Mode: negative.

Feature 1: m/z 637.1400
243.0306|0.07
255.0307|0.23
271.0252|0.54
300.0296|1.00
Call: C28H29O17-; most likely C28H30O17 as [M-H]-. No structure assigned.

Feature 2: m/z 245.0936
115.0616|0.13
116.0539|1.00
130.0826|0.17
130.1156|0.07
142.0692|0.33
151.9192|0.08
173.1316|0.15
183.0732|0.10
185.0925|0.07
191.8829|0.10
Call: C13H13N2O3-; most likely C13H14N2O3 as [M-H]-. No structure assigned. Much of the strong signal is not assigned to this ion.

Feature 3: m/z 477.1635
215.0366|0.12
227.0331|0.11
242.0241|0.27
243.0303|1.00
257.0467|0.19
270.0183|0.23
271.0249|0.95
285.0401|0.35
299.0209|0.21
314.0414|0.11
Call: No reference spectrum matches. Tentative formulas, best first: C21H25N4O9- (score 0.09, explains 98%).

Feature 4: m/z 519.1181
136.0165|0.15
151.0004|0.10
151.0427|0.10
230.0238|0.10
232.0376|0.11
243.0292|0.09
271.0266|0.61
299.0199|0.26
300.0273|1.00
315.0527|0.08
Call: [M-H]- of C24H24O13; a weak lead is COc1cc(-c2oc3cc(O)cc(O)c3c(=O)c2OC2OC(CO)C(O)C(OC(C)=O)C2O)ccc1O or something close to it. Estimated probability 0.51.
Peaks: 136.0165 = C7H4O3-• | 232.0376 = C12H8O5-• | 243.0292 = C13H7O5- | 300.0273 = C15H8O7-• | 315.0527 = C16H11O7-

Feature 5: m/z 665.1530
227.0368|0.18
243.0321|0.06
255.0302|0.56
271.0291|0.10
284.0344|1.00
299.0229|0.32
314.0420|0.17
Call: Tentative composition C33H29O15-. Estimated probability 0.50.
Peaks: 271.0291 = C7H11O11- | 284.0344 = C15H8O6-• | 314.0420 = C16H10O7-•
Chance of each structure for C33H30O15 [M-H]-: COc1cc(C=CC(=O)OCC2OC(Oc3c(-c4ccc(O)cc4)oc4cc(O)cc(O)c4c3=O)C(O)C(O)C2OC(C)=O)ccc1O (0.29) | other (0.71)

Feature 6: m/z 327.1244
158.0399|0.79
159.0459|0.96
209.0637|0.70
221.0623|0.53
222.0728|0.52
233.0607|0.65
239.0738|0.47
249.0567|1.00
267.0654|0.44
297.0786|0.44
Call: Ion formula C19H19O5-; adduct and structure open.

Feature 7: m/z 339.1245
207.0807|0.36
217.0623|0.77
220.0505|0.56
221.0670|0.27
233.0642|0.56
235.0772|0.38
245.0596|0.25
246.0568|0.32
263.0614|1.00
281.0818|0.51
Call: C20H19O5-; most likely C20H20O5 as [M-H]-. No structure assigned. Much of the strong signal is not assigned to this ion.
